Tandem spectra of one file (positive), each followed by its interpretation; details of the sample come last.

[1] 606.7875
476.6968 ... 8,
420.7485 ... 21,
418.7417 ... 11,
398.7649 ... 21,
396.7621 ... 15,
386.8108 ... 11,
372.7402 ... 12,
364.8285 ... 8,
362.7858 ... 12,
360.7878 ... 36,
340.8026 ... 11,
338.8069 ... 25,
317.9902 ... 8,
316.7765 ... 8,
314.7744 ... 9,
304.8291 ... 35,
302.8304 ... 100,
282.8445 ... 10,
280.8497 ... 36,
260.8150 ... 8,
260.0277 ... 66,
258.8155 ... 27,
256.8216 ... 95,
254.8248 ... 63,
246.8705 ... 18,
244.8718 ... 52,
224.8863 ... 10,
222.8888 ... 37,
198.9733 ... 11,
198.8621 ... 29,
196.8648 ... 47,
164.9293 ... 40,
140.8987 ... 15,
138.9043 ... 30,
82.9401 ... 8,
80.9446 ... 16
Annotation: Reads as inorganic or metal-containing ion. Estimated probability 0.65. RT = 0.2 min

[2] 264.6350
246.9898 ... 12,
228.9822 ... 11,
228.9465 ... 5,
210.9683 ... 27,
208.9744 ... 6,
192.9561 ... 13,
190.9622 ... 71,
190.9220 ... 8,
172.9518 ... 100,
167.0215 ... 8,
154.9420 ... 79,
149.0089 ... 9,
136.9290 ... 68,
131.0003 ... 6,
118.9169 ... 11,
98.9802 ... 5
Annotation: Reads as inorganic or metal-containing ion. Estimated probability 0.80. RT = 6.5 min

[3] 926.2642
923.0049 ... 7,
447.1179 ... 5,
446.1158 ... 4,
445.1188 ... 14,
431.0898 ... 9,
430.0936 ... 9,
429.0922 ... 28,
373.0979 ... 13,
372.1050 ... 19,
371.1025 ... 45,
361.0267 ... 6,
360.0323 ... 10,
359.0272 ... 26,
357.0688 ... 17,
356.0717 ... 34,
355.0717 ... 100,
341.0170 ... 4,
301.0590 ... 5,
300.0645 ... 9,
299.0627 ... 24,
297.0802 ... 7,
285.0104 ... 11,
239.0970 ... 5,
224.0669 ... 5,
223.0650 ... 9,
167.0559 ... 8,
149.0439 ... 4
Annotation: Reads as siloxane background ion. Estimated probability 0.95. RT = 10.9 min

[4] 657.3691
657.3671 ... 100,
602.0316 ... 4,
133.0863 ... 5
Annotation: Likely HO-PEG14-OH, OCCOCCOCCOCCOCCOCCOCCOCCOCCOCCOCCOCCOCCOCCO (C28H58O15, [M+Na]+). Likely class: Organooxygen compounds. This ion alone may not settle the call. Estimated probability 0.80. RT = 3.5 min.
Peaks:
- 133.0863 C6H13O3+ from *CCOCCOCCO
- 657.3671 C28H58NaO15+ (precursor)

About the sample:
Organism: Leptospira
Mass spectrometer: maXis
This injection: medium: medium with vitamin B12; strain: V10; method: C18 LC-MS/MS positive mode, maXis
Title: Leptospira-media-test
